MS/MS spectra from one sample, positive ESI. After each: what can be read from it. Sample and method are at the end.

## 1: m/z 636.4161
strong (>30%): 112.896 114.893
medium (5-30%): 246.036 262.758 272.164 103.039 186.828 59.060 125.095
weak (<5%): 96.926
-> By mass alone: 103.039 C4H7O3+, 59.060 C2H7N2+. No formula scored well. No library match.

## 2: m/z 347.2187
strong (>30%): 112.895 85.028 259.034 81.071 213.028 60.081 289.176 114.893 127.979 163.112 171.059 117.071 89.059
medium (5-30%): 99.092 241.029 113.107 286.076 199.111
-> By mass alone: 163.112 C11H15O+, 113.107 C6H13N2+, 89.059 C4H9O2+, 85.028 C4H5O2+, 81.071 C6H9+, 60.081 C3H10N+. No formula scored well. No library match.

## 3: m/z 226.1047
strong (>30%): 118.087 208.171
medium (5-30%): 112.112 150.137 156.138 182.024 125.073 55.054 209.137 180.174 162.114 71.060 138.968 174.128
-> By mass alone: 118.087 C5H12NO2+, 112.112 C7H14N+, 71.060 C3H7N2+, 55.054 C4H7+. No formula scored well. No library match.

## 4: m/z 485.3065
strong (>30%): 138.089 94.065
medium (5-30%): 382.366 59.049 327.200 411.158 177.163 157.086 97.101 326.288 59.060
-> By mass alone: 157.086 C8H13O3+, 97.101 C7H13+, 94.065 C6H8N+, 59.060 C2H7N2+, 59.049 C3H7O+. No formula scored well. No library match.

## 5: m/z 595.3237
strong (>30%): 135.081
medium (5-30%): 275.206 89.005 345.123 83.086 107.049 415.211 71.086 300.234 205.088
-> By mass alone: 135.081 C9H11O+, 107.049 C7H7O+, 83.086 C6H11+, 71.086 C5H11+. No formula scored well. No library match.

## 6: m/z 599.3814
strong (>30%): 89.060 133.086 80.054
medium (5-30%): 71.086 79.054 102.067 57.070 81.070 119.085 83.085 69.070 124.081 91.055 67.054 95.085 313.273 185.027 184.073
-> By mass alone: 119.085 C9H11+, 95.085 C7H11+, 91.055 C7H7+, 89.060 C4H9O2+, 83.085 C6H11+, 81.070 C6H9+, 79.054 C6H7+, 71.086 C5H11+, 69.070 C5H9+, 67.054 C5H7+, 57.070 C4H9+. No formula scored well. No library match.

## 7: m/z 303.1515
strong (>30%): 285.140 215.063
medium (5-30%): 187.149 149.133 237.005 285.299 203.106 198.128 105.070 273.105 [C16H18O2P+] 210.221 175.112 237.150 87.080 131.062 135.080 188.142 123.081
-> C18H24O2P+; most likely C18H23O2P as [M+H]+. No structure assigned. Confidence 0.75.
Candidates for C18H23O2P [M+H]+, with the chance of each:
1-diphenylphosphoryl-3,3-dimethylbutan-2-ol, CC(C)(C)C(O)CP(=O)(c1ccccc1)c1ccccc1: 0.44
1-diphenylphosphoryl-2,3-dimethylbutan-2-ol, CC(C)C(C)(O)CP(=O)(c1ccccc1)c1ccccc1: 0.10
other: 0.46

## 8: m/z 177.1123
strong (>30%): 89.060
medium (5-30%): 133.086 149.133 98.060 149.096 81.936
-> The ion at 89.060 would be the monomer if this is a proton-bound dimer. By mass alone: 133.086 C6H13O3+, 98.060 C5H8NO+, 89.060 C4H9O2+. No formula scored well. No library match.
